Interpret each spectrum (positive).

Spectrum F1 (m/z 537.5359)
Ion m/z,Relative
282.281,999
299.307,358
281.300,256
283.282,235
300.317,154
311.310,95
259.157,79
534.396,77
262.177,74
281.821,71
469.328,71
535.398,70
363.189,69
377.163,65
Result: Ion formula probably C34H69N2O2+. (p = 0.63). tR 644 s.
Fragment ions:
- 282.281 C18H36NO+
- 299.307 C18H39N2O+
Chance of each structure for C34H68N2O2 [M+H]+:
- N-[2-(hexadecanoylamino)ethyl]hexadecanamide, CCCCCCCCCCCCCCCC(=O)NCCNC(=O)CCCCCCCCCCCCCCC 0.20
- 2-hexyl-N-[2-(2-hexyldecanoylamino)ethyl]decanamide, CCCCCCCCC(CCCCCC)C(=O)NCCNC(=O)C(CCCCCC)CCCCCCCC 0.03
- none of these 0.77

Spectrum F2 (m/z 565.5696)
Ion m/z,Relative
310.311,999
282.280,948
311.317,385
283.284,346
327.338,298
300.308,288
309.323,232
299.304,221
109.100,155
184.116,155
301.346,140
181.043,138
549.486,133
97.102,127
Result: [M+H]+ of C36H72N2O2; a weak lead is N-[2-(hexadecanoylamino)ethyl]octadecanamide, CCCCCCCCCCCCCCCCCC(=O)NCCNC(=O)CCCCCCCCCCCCCCC or something close to it. This scan alone may not settle the call. (p = 0.69). tR 636 s.
Fragment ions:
- 97.102 C7H13+
- 109.100 C8H13+
- 282.280 C18H36NO+
- 299.304 C18H39N2O+
- 310.311 C20H40NO+
- 327.338 C20H43N2O+
Chance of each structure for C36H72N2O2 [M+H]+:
- N-[2-(hexadecanoylamino)ethyl]octadecanamide, CCCCCCCCCCCCCCCCCC(=O)NCCNC(=O)CCCCCCCCCCCCCCC 0.69
- none of these 0.31

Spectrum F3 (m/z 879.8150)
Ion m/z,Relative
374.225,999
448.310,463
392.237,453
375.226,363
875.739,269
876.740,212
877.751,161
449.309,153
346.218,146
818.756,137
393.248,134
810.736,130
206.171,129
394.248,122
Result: Unknown. tR 753 s.

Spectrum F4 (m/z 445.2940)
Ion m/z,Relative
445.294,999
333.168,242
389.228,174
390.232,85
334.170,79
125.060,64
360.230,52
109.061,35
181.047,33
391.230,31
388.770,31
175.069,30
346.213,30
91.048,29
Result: Losses from the precursor: C4H8 to 389.228. tR 538 s.

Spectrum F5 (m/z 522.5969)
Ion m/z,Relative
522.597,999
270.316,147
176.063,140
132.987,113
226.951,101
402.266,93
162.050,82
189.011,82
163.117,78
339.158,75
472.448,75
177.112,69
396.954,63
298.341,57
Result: Ion formula probably C36H76N+. tR 723 s.

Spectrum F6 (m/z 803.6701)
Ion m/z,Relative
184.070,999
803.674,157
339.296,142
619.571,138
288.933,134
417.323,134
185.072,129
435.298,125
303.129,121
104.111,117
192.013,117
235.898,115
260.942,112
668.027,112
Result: Ion formula probably C45H92N2O7P+. This scan alone may not settle the call. tR 407 s.

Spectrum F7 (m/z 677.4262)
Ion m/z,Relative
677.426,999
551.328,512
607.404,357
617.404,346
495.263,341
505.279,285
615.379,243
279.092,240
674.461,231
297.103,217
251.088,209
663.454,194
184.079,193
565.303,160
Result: Losses from the precursor: C2H4O2 to 617.404. tR 572 s.

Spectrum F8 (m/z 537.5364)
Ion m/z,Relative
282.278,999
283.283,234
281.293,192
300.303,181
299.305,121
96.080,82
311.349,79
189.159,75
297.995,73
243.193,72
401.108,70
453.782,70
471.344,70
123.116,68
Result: Ion formula probably C34H69N2O2+. (p = 0.58). tR 652 s.
Fragment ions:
- 96.080 C6H10N+
- 123.116 C9H15+
- 189.159 C9H21N2O2+
- 281.293 C18H37N2+
- 282.278 C18H36NO+
- 299.305 C18H39N2O+
Chance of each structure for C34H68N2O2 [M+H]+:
- N-[2-(hexadecanoylamino)ethyl]hexadecanamide, CCCCCCCCCCCCCCCC(=O)NCCNC(=O)CCCCCCCCCCCCCCC 0.29
- 2-hexyl-N-[2-(2-hexyldecanoylamino)ethyl]decanamide, CCCCCCCCC(CCCCCC)C(=O)NCCNC(=O)C(CCCCCC)CCCCCCCC 0.03
- none of these 0.68

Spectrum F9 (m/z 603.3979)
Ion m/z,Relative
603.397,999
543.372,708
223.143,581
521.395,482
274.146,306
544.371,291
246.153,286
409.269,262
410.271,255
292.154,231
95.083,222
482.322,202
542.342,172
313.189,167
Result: Losses from the precursor: C2H4O2 to 543.372. tR 543 s.

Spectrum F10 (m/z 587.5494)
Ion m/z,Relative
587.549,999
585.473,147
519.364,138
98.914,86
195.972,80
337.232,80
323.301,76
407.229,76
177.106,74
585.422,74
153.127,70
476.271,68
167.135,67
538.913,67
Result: Composition C36H72N2NaO2+; not identified further. This ion alone may not settle the call. tR 634 s.

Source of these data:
Mass spectrometer: maXis
Run type: blank
Dataset: 3D WinCF Tubes
